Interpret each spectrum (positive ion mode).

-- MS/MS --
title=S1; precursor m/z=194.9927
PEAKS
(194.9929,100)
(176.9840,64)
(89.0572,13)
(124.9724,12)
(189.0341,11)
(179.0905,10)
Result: Reads as inorganic or metal-containing ion. This scan alone may not settle the call. Eluted at 1.7 min.

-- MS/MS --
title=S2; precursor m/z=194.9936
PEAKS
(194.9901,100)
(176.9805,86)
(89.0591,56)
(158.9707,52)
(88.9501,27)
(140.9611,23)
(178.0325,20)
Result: Reads as inorganic or metal-containing ion. Eluted at 1.6 min.

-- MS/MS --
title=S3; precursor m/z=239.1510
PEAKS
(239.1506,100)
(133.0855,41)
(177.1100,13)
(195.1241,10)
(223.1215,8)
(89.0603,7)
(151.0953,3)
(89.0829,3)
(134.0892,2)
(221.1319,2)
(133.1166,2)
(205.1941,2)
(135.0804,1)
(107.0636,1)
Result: [M+H]+ of C10H22O6, probably pentaethylene glycol, OCCOCCOCCOCCOCCO. Eluted at 1.7 min.
Fragment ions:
- 239.1506: C10H23O6+ (precursor)
- 195.1241: C8H19O5+ (C2H4O lost)
- 151.0953: C6H15O4+ (piece *OCCOCCOCCO)
- 133.0855: C6H13O3+ (piece *CCOCCOCCO)
- 89.0603: C4H9O2+ (piece *CCOCCO)
Ranked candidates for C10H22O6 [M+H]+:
- pentaethylene glycol, OCCOCCOCCOCCOCCO (90%)
- something else (10%)

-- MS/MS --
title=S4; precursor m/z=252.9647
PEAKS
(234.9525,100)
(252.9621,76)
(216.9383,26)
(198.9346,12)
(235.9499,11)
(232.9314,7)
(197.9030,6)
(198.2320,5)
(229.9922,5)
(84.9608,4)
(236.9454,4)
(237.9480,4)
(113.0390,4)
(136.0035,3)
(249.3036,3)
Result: Reads as inorganic or metal-containing ion. Eluted at 1.7 min.

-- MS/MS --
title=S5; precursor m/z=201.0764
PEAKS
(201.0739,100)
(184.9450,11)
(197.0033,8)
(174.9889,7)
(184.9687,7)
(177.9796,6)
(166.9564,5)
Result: Reads as inorganic or metal-containing ion. This scan alone may not settle the call. Eluted at 1.7 min.

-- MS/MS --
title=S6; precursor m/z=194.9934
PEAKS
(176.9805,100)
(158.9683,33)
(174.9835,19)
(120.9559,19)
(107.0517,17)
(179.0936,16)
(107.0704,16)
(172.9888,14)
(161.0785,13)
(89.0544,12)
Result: Reads as inorganic or metal-containing ion. This scan alone may not settle the call. Eluted at 1.7 min.

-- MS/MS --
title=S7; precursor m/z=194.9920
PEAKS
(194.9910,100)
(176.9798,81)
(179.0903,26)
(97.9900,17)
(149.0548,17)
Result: Ion formula probably C6H4NaO6+. This scan alone may not settle the call. Eluted at 1.6 min.
Ranked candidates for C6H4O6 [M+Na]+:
- Tetrahydroxyquinone, O=C1C(O)=C(O)C(=O)C(O)=C1O (11%)
- 3,5-dihydroxy-4-oxo-4H-pyran-2-carboxylic acid, O=C(O)c1occ(O)c(=O)c1O (5%)
- something else (84%)

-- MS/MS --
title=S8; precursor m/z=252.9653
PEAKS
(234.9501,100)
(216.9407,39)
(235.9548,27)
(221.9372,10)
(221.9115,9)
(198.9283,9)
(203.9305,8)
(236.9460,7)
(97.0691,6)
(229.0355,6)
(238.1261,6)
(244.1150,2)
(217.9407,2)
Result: Reads as inorganic or metal-containing ion. Eluted at 1.6 min.

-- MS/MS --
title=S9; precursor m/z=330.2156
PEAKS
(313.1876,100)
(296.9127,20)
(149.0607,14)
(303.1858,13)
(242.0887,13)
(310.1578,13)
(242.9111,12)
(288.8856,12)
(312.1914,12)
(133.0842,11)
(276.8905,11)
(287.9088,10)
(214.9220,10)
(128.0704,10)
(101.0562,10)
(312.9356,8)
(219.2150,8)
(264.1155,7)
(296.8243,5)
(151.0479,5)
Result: Neutral losses: NH3 to 313.1876. Eluted at 1.9 min.

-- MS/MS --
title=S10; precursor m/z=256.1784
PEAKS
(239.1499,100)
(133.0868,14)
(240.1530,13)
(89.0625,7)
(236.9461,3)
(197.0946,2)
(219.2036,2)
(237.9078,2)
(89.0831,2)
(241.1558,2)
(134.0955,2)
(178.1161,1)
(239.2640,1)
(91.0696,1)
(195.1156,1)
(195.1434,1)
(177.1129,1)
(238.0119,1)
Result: [M+NH4]+ of C10H22O6, probably pentaethylene glycol, OCCOCCOCCOCCOCCO. This scan alone may not settle the call. Eluted at 1.8 min.
Fragment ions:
- 239.1499: C10H23O6+ (NH3 lost)
- 133.0868: C6H13O3+ (piece *CCOCCOCCO)
Ranked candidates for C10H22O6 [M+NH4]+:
- pentaethylene glycol, OCCOCCOCCOCCOCCO (77%)
- something else (23%)

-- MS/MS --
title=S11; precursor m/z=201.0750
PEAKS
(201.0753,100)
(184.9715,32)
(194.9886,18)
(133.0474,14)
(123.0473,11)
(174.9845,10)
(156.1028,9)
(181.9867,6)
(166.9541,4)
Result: Reads as inorganic or metal-containing ion. This scan alone may not settle the call. Eluted at 1.6 min.

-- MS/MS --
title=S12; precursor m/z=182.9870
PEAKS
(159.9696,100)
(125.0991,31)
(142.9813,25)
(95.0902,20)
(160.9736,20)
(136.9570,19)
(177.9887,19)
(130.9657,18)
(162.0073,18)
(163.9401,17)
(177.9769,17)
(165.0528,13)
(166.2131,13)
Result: Reads as inorganic or metal-containing ion. This scan alone may not settle the call. Eluted at 1.7 min.

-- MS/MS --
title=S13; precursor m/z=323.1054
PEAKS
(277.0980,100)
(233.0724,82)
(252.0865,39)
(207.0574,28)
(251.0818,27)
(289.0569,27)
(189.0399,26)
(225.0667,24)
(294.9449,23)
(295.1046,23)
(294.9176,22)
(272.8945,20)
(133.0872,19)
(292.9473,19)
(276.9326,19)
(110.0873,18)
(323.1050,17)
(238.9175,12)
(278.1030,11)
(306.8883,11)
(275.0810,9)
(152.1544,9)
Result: Ion formula probably C18H15N2O4+. This scan alone may not settle the call. Eluted at 1.6 min.
Fragment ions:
- 323.1050: C18H15N2O4+ (precursor)
- 295.1046: C17H15N2O3+ (CO lost)
- 277.0980: C17H13N2O2+ (CH2O2 lost)
- 275.0810: C17H11N2O2+ (CH4O2 lost)
- 251.0818: C15H11N2O2+ (C3H4O2 lost)
- 233.0724: C15H9N2O+ (C3H6O3 lost)
- 225.0667: C13H9N2O2+ (C5H6O2 lost)
- 207.0574: C13H7N2O+
Ranked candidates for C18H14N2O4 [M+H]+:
- CC(C(=O)O)N1C(=O)c2ccccc2N2C(=O)c3ccccc3C21 (in silico) (12%)
- something else (88%)

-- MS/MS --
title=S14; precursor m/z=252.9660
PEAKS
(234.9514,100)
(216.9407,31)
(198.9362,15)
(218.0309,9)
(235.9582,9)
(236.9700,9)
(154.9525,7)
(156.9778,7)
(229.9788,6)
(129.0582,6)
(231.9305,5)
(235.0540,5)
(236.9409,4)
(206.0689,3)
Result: Reads as inorganic or metal-containing ion. Eluted at 1.6 min.

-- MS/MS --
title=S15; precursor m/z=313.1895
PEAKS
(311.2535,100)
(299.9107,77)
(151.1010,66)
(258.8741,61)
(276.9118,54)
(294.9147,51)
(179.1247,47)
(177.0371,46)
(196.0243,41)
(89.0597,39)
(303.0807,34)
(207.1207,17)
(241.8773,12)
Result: Ion formula probably C13H29O8+. This scan alone may not settle the call. Much of the strong signal is not assigned to this ion. Eluted at 1.9 min.

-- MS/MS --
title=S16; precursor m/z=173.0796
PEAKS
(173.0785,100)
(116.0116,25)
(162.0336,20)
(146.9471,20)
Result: Ion formula probably C6H14NaO4+. Another ion of the same compound would help confirm this. Eluted at 1.8 min.

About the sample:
Source: Homo sapiens
Acquired on: maXis
Sample metadata: material: facial skin swab; extract: ethanol-water 1:1; clinical group: healthy; method: C18 reverse phase, ESI positive, maXis
Project: Shiseido skin samples
Accession: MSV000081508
